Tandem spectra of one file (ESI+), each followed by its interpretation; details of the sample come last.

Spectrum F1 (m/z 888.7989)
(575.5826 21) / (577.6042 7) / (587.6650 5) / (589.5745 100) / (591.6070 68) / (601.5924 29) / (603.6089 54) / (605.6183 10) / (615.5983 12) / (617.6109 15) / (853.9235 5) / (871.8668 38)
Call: Ion formula C56H106NO6+; adduct and structure open. Elutes at 28.2 min.

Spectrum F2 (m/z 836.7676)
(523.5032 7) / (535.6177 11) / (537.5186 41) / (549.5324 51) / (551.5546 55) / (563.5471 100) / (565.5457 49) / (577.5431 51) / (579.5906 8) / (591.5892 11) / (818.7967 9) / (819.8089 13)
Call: Ion formula C52H102NO6+; adduct and structure open. This scan alone may not settle the call. Elutes at 28.2 min.

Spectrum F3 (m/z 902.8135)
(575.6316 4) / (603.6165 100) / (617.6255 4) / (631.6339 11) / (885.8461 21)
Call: Ion formula probably C57H108NO6+. Elutes at 28.3 min.

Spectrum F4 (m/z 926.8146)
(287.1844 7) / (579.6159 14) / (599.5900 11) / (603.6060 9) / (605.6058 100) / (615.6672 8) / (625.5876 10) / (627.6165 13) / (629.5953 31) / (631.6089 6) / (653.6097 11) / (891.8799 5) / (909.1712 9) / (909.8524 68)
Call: Ion formula C59H108NO6+; adduct and structure open. Elutes at 28.3 min.

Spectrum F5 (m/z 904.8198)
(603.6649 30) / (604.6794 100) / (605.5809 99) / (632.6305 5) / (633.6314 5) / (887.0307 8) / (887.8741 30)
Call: Ion formula probably C57H108NO6+. What was isolated is the M+2 isotope of that ion. Elutes at 28.3 min.

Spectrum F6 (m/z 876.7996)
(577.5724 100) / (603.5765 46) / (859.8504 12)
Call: Ion formula probably C55H106NO6+. This scan alone may not settle the call. Elutes at 28.4 min.

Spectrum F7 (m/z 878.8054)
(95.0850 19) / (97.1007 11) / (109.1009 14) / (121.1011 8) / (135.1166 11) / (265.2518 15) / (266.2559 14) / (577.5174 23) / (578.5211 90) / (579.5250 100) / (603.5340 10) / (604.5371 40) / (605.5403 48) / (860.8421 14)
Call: Ion formula C55H106NO6+; adduct and structure open. What was isolated is the M+2 isotope of that ion. Elutes at 28.4 min.

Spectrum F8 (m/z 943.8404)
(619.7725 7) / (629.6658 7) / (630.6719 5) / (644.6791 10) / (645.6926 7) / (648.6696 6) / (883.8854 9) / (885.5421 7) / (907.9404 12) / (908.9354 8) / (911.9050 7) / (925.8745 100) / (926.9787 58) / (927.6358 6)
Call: Ion formula probably C59H111N2O6+. Another ion of the same compound would help confirm this. Elutes at 28.4 min.

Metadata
Source given for the study: soil microbial community
Acquired on: LTQ Orbitrap Velos Pro
Method: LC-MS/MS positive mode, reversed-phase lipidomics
Time: 180 min after wet-up
Treatment: rewetting with water to 19% gravimetric water
Material: arid grassland soil
Title: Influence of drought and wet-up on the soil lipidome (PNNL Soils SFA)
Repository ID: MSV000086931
